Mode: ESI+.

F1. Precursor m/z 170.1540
170.154 100 C10H20NO+ precursor
153.128 76 C10H17O+
135.117 71 C10H15+
107.086 54 C8H11+
108.089 35
81.070 30 C6H9+
93.070 30 C7H9+
100.076 29 C5H10NO+
128.071 28
97.065 27 C6H9O+
124.120 27
95.086 24 C7H11+
111.117 24 C8H15+
83.086 22 C6H11+
114.091 21 C6H12NO+
111.081 21 C7H11O+
110.105 21
86.060 20 C4H8NO+
125.096 17 C8H13O+
109.101 17 C8H13+
94.073 16
97.101 15 C7H13+
Ion C10H20NO+, likely [M+H]+ of C10H19NO; structure open. (p = 0.88). It comes off at 5.9 min.

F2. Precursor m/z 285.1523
139.076 100 C8H11O2+
221.154 91 C14H21O2+
285.151 85 C15H25O3S+ precursor
195.138 78 C12H19O2+
147.117 77 C11H15+
107.086 64 C8H11+
119.086 59 C9H11+
121.101 56
203.143 52 C14H19O+
93.070 51 C7H9+
165.091 51 C10H13O2+
145.101 44 C11H13+
249.148 41 C15H21O3+
267.136 39
95.086 38 C7H11+
133.101 37 C10H13+
197.100 37 C11H17OS+
175.148 36 C13H19+
173.133 34 C13H17+
135.117 33 C10H15+
217.159 33 C15H21O+
241.144 32
Tentative composition C15H25O3S+. (p = 0.67). It comes off at 5.9 min.

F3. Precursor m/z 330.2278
253.191 100
236.165 67 C14H22NO2+
295.155 32
167.143 32 C11H19O+
123.081 29 C8H11O+
277.144 24
109.101 23 C8H13+
285.151 22
107.086 21 C8H11+
249.150 21
109.065 19 C7H9O+
127.075 17 C7H11O2+
267.165 16
167.107 16 C10H15O2+
139.076 16 C8H11O2+
97.065 16 C6H9O+
95.086 16 C7H11+
295.191 15 C17H27O4+
96.081 15
169.086 15 C9H13O3+
173.117 15 C9H17O3+
121.101 15
Composition C17H32NO5+; not identified further. This scan alone may not settle the call. (p = 0.98). It comes off at 6.0 min.

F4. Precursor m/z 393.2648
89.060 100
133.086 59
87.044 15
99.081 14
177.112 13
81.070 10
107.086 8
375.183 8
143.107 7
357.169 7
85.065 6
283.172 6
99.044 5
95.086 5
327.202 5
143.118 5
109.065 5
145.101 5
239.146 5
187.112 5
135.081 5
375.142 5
Low-mass fragments fit 143.107 C8H15O2+, 133.086 C6H13O3+, 107.086 C8H11+, 99.081 C6H11O+, 99.044 C5H7O2+, 95.086 C7H11+, 89.060 C4H9O2+, 87.044 C4H7O2+, 85.065 C5H9O+, 81.070 C6H9+. Possible markers: 133.086 (polyethylene glycol unit), 89.060 (polyethylene glycol unit). No formula scored well. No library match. It comes off at 6.0 min.

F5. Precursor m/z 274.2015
165.091 100
239.128 72
200.165 62 C11H22NO2+
81.070 54 C6H9+
239.165 50 C14H23O3+
95.086 46 C7H11+
85.065 41 C5H9O+
123.081 40 C8H11O+
179.106 38 C11H15O2+
99.044 37 C5H7O2+
123.117 35 C9H15+
147.117 35 C11H15+
257.174 35
221.154 33 C14H21O2+
165.127 33 C11H17O+
193.122 28 C12H17O2+
153.091 28
183.102 28
107.085 27 C8H11+
111.080 26 C7H11O+
211.133 26 C12H19O3+
109.101 26 C8H13+
Composition C14H28NO4+; not identified further. (p = 0.97). It comes off at 6.0 min.

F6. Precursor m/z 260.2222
218.175 100 C11H24NO3+
174.185 69 C10H24NO+
260.222 58 C14H30NO3+ precursor
156.175 35 C10H22N+
89.023 11 C3H5O3+
143.107 10 C8H15O2+
95.086 8 C7H11+
161.133 8 C12H17+
225.149 7
215.164 6 C12H23O3+
179.143 6 C12H19O+
183.102 5
167.107 5
81.070 5 C6H9+
197.154 5 C12H21O2+
214.180 5 C12H24NO2+
100.112 4 C6H14N+
125.096 4 C8H13O+
133.101 4 C10H13+
107.086 4 C8H11+
118.123 4 C6H16NO+
207.139 4
Ion C14H30NO3+, likely [M+H]+ of C14H29NO3; structure open. (p = 0.85). It comes off at 6.1 min.

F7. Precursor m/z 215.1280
133.101 100 C10H13+
215.128 93 C11H19O4+ precursor
151.112 56 C10H15O+
109.101 25 C8H13+
161.096 19 C11H13O+
91.054 18 C7H7+
107.086 13 C8H11+
105.070 11 C8H9+
197.117 10 C11H17O3+
81.070 10 C6H9+
179.107 10 C11H15O2+
95.086 9 C7H11+
93.070 9 C7H9+
119.086 7 C9H11+
137.096 6 C9H13O+
123.117 6 C9H15+
154.123 6
143.086 5 C11H11+
169.122 5 C10H17O2+
Tentatively the lipid FA 11:2;O2 (C11H18O4, [M+H]+). (p = 0.61). It comes off at 6.1 min.

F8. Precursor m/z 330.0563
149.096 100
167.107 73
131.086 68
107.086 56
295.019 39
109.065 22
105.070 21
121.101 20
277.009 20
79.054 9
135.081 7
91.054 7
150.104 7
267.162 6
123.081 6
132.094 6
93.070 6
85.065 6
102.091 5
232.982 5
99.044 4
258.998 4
Neutral losses: H2O + NH3 to 295.019. Low-mass fragments fit 123.081 C8H11O+, 109.065 C7H9O+, 107.086 C8H11+, 105.070 C8H9+, 102.091 C5H12NO+, 93.070 C7H9+, 91.054 C7H7+, 85.065 C5H9O+, 79.054 C6H7+. Formula candidates: C14H17ClNO4S+ (97% of fragment height). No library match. It comes off at 6.1 min.

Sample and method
Source given for the study: environmental samples
Instrument: Q Exactive
Study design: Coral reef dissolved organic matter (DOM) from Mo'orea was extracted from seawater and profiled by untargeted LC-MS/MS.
Material: seawater DOM (PPL extract)
Method: Q Exactive LC-MS/MS, PPL extract
Setting: coral reef, Mo'orea
Data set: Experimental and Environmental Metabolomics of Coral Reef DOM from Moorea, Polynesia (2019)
